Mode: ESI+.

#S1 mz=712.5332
496.449: 6
468.454: 8
368.259: 11 C24H34NO2+
320.178: 6
280.264: 7 C18H34NO+
262.252: 100 C18H32N+
252.232: 11 C16H30NO+
243.185: 6
243.158: 6 C13H23O4+
148.814: 6
126.166: 5
113.936: 5
Annotation: A weak lead: HexCer 34:3;O3, C40H73NO9, [M+H]+. Eluted at 791 s.

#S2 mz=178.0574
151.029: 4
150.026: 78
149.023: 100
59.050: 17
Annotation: Precursor loses C2H4 to 150.026. By mass alone: 59.050 C3H7O+. Eluted at 834 s.

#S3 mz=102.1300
102.128: 100 C6H16N+ precursor
74.097: 10 C4H12N+ loss of C2H4
60.045: 2
59.073: 7
58.066: 25 C3H8N+ loss of C3H8
52.958: 1
Annotation: Likely formula C6H15N ([M+H]+, ion C6H16N+). Eluted at 844 s.
Chance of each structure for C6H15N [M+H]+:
- Triethylamine, CCN(CC)CC 0.32
- hexylamine, CCCCCCN 0.23
- something else 0.45

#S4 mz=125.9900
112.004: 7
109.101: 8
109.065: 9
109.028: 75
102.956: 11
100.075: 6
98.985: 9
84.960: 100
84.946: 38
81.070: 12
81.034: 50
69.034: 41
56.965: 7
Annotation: Likely inorganic or metal-containing ion. A better scan would help confirm this. Eluted at 852 s.

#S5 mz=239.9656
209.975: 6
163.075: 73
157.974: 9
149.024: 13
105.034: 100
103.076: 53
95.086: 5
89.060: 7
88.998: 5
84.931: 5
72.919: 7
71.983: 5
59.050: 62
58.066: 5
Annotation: No confident match or formula. Eluted at 854 s.

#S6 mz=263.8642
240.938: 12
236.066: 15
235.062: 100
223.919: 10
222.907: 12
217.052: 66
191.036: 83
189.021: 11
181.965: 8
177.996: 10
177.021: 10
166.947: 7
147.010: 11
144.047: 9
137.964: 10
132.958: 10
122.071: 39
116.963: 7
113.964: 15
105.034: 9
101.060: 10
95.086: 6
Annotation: Unassigned. Eluted at 868 s.

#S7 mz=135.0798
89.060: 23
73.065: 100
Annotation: The ion is C9H11O+. Eluted at 868 s.

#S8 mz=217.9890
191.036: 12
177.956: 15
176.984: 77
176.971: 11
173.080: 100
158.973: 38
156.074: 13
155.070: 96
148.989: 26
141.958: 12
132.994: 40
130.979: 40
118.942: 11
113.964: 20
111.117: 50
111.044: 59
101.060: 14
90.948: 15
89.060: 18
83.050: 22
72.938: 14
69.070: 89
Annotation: Unknown. Eluted at 868 s.

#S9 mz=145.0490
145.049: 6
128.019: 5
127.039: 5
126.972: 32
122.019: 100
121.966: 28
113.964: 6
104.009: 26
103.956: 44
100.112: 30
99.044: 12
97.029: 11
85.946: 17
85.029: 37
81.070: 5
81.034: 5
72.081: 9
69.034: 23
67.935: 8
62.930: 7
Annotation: The ion is C6H9O4+. Some main peaks are unassigned, so the spectrum may be mixed. Eluted at 873 s.

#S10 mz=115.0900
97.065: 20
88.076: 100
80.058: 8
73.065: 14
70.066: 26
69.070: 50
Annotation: Not annotated. Eluted at 900 s.

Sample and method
Organisms in the study include: Bacteria, Fungi
Acquired on: Q Exactive Plus
Study design: Building material coupons (OSB, MDF, gypsum, mold-resistant gypsum) were naturally inoculated at three locations, then wetted or kept dry at high humidity and swabbed over 30 days. Metabolomics, amplicon sequencing and qPCR were used to follow microbial and metabolic succession.
Material: building material coupon swab
Setting: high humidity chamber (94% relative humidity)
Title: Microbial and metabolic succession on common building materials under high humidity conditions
